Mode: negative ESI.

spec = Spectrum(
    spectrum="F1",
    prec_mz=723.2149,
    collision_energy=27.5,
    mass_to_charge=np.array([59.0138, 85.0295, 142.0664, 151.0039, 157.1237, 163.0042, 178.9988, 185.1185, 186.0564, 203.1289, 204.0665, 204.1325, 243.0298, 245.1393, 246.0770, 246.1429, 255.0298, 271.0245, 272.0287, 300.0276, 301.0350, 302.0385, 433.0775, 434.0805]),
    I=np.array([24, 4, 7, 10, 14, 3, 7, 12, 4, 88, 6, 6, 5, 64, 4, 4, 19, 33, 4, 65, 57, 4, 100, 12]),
    annotation=["C2H3O2-", "", "", "", "C9H17O2-", "", "", "C10H17O3-", "", "C10H19O4-", "", "", "C13H7O5-", "C12H21O5-", "", "", "", "", "", "C15H8O7-•", "C15H9O7-", "", "C20H17O11-", ""]
)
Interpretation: Tentative composition C33H39O18-.

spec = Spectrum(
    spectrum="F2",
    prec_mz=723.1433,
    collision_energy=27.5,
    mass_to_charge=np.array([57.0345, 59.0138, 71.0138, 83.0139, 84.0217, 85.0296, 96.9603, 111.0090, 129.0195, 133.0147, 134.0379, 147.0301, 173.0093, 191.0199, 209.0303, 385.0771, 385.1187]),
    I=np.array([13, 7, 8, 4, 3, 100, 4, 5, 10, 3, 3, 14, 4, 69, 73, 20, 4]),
    annotation=["C3H5O-", "C2H3O2-", "C3H3O2-", "", "", "C4H5O2-", "", "C5H3O3-", "C5H5O4-", "", "", "C5H7O5-", "", "C6H7O7-", "C6H9O8-", "C16H17O11-", ""]
)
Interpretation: Tentative composition C31H31O20-.

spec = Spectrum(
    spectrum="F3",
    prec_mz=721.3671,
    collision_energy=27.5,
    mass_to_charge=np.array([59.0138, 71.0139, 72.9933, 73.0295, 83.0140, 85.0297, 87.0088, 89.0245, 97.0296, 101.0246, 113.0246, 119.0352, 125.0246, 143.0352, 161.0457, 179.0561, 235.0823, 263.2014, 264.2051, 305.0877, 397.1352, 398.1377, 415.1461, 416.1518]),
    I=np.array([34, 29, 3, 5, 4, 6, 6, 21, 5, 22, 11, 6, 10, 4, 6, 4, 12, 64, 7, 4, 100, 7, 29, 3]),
    annotation=["C2H3O2-", "C3H3O2-", "", "C3H5O2-", "", "C4H5O2-", "C3H3O3-", "C3H5O3-", "C5H5O2-", "C4H5O3-", "C5H5O3-", "C4H7O4-", "C6H5O3-", "C6H7O4-", "C6H9O5-", "C6H11O6-", "C9H15O7-", "C17H27O2-", "", "C12H17O9-", "C15H25O12-", "", "C15H27O13-", ""]
)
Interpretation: Tentative composition C34H57O16-.

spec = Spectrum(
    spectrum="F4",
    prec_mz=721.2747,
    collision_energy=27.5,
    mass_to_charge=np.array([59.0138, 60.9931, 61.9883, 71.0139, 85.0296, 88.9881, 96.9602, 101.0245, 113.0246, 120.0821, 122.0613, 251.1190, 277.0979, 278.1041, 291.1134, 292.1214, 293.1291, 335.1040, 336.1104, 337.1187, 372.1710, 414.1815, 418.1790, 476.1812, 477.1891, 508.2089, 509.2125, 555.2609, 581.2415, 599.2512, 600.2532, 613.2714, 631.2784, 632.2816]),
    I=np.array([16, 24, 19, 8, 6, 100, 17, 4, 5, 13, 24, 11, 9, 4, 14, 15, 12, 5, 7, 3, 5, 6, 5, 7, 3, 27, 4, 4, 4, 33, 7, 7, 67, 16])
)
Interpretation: By mass alone: 122.0613 C7H8NO-, 120.0821 C8H10N-, 113.0246 C5H5O3-, 85.0296 C4H5O2-, 71.0139 C3H3O2-, 59.0138 C2H3O2-. Ranked ion formulas (unconfirmed): C41H41N2O10- (score 0.10, explains 91%); C33H45N4O12S- (score 0.08, explains 100%). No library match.

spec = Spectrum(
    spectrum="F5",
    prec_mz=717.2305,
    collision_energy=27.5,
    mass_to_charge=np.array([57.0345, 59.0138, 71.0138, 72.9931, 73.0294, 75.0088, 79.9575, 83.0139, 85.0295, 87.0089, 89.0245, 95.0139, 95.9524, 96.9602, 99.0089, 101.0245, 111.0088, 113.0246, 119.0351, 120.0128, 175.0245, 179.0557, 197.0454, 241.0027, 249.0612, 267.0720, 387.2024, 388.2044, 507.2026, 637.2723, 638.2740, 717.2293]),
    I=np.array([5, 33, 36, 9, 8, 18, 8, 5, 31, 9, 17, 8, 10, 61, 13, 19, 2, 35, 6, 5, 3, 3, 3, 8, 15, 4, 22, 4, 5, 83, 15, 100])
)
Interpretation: By mass alone: 119.0351 C4H7O4-, 113.0246 C5H5O3-, 101.0245 C4H5O3-, 99.0089 C4H3O3-, 95.0139 C5H3O2-, 89.0245 C3H5O3-, 87.0089 C3H3O3-, 85.0295 C4H5O2-, 83.0139 C4H3O2-, 75.0088 C2H3O3-, 73.0294 C3H5O2-, 72.9931 C2HO3-, 71.0138 C3H3O2-, 59.0138 C2H3O2-, 57.0345 C3H5O-. Formula: undetermined. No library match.

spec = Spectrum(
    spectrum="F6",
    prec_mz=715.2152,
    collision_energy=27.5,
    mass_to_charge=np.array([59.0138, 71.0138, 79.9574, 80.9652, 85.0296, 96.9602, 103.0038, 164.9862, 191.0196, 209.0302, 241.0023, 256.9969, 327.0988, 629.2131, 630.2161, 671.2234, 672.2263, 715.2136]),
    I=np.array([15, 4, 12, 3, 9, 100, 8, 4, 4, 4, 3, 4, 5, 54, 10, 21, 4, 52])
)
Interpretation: By mass alone: 103.0038 C3H3O4-, 85.0296 C4H5O2-, 59.0138 C2H3O2-. Formula: undetermined. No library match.

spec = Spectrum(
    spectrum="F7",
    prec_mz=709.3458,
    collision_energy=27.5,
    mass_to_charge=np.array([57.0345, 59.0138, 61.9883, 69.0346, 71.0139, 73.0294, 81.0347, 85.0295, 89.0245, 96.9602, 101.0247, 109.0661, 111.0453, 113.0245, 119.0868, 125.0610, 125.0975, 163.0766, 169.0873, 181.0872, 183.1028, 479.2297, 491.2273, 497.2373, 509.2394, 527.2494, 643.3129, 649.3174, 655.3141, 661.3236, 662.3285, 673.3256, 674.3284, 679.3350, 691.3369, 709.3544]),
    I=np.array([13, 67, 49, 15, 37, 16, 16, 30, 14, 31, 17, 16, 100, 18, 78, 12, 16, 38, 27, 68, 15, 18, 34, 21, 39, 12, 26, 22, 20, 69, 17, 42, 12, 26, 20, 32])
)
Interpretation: Precursor loses H2O to 691.3369, 2 H2O to 673.3256, 3 H2O to 655.3141. By mass alone: 125.0975 C8H13O-, 125.0610 C7H9O2-, 119.0868 C9H11-, 113.0245 C5H5O3-, 111.0453 C6H7O2-, 109.0661 C7H9O-, 101.0247 C4H5O3-, 89.0245 C3H5O3-, 85.0295 C4H5O2-, 81.0347 C5H5O-, 73.0294 C3H5O2-, 71.0139 C3H3O2-, 69.0346 C4H5O-, 59.0138 C2H3O2-, 57.0345 C3H5O-. Formula: undetermined. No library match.

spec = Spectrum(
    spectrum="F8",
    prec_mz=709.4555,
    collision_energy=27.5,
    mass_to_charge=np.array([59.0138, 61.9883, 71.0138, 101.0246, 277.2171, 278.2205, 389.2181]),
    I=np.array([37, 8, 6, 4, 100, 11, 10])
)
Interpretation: By mass alone: 71.0138 C3H3O2-, 59.0138 C2H3O2-. Ranked ion formulas (unconfirmed): C38H66N2O8P- (score 0.26, explains 100%). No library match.

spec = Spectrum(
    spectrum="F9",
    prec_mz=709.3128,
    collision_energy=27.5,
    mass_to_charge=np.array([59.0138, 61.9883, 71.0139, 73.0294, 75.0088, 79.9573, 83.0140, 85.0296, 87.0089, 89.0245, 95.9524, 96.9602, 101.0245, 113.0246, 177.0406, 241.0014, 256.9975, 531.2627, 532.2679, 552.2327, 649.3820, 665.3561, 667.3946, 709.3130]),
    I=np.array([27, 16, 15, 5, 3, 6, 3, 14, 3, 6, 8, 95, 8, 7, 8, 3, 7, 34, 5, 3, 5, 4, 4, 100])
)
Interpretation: By mass alone: 113.0246 C5H5O3-, 101.0245 C4H5O3-, 89.0245 C3H5O3-, 85.0296 C4H5O2-, 73.0294 C3H5O2-, 71.0139 C3H3O2-, 59.0138 C2H3O2-. Formula: undetermined. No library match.

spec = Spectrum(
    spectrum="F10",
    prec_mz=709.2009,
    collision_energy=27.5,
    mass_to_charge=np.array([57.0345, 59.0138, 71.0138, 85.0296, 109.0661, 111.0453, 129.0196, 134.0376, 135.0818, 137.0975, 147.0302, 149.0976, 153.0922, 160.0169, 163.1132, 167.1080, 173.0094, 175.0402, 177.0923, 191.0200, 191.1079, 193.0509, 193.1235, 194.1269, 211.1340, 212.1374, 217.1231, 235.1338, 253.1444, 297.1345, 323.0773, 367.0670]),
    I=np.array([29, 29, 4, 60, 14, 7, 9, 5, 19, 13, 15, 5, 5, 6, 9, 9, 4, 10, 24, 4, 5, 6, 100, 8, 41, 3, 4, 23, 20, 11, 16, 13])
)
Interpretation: By mass alone: 163.1132 C11H15O-, 147.0302 C5H7O5-, 137.0975 C9H13O-, 135.0818 C9H11O-, 129.0196 C5H5O4-, 111.0453 C6H7O2-, 109.0661 C7H9O-, 85.0296 C4H5O2-, 59.0138 C2H3O2-, 57.0345 C3H5O-. Ranked ion formulas (unconfirmed): C25H41O23- (score 0.25, explains 97%). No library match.

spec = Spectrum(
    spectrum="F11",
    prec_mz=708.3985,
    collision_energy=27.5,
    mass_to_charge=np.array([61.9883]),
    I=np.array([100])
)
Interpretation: Tentative composition C37H58NO12-.

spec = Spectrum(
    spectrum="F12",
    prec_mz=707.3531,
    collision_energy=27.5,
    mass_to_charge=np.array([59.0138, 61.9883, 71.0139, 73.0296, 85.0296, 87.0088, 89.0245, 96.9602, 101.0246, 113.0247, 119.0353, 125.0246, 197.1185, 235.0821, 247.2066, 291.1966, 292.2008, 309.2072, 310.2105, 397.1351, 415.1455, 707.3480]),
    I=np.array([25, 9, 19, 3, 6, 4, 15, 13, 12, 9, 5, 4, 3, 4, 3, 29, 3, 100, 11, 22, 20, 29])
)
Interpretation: By mass alone: 113.0247 C5H5O3-, 101.0246 C4H5O3-, 89.0245 C3H5O3-, 85.0296 C4H5O2-, 71.0139 C3H3O2-, 59.0138 C2H3O2-. Formula: undetermined. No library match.

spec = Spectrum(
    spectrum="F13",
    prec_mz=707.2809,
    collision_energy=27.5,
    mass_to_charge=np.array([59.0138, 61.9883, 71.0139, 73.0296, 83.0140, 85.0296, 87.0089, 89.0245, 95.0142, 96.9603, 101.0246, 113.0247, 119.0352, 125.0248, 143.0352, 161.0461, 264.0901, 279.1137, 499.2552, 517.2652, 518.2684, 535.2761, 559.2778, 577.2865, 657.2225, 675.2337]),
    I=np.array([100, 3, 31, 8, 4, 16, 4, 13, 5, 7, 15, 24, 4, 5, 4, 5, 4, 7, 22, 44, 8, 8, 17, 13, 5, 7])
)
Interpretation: By mass alone: 113.0247 C5H5O3-, 101.0246 C4H5O3-, 89.0245 C3H5O3-, 85.0296 C4H5O2-, 73.0296 C3H5O2-, 71.0139 C3H3O2-, 59.0138 C2H3O2-. Formula: undetermined. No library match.

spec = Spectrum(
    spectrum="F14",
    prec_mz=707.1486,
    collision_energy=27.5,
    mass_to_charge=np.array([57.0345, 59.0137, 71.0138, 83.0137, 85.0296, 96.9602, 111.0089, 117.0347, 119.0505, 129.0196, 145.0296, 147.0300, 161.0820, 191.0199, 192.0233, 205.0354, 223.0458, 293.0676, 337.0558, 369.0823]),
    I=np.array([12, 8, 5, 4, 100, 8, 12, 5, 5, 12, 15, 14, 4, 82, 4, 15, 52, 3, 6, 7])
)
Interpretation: By mass alone: 147.0300 C5H7O5-, 129.0196 C5H5O4-, 111.0089 C5H3O3-, 85.0296 C4H5O2-, 71.0138 C3H3O2-, 59.0137 C2H3O2-, 57.0345 C3H5O-. Ranked ion formulas (unconfirmed): C28H35O19S- (score 0.09, explains 97%). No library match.

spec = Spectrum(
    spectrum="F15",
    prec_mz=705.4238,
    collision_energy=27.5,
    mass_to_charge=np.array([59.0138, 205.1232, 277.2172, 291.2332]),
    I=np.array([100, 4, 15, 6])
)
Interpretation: By mass alone: 59.0138 C2H3O2-. Ranked ion formulas (unconfirmed): C38H62N2O8P- (score 0.17, explains 96%). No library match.

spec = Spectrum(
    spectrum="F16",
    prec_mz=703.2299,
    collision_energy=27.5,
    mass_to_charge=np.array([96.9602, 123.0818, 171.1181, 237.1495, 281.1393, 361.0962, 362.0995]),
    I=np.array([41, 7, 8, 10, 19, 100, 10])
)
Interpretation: By mass alone: 171.1181 C13H15-, 123.0818 C8H11O-. Ranked ion formulas (unconfirmed): C28H47O16S2- (score 0.11, explains 100%). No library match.

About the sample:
Study organism: Pithecellobium dulce
Instrument: Q Exactive
Data set: Reference metabolome of Pithecellobium dulce, several tissues, redundant spectra removed
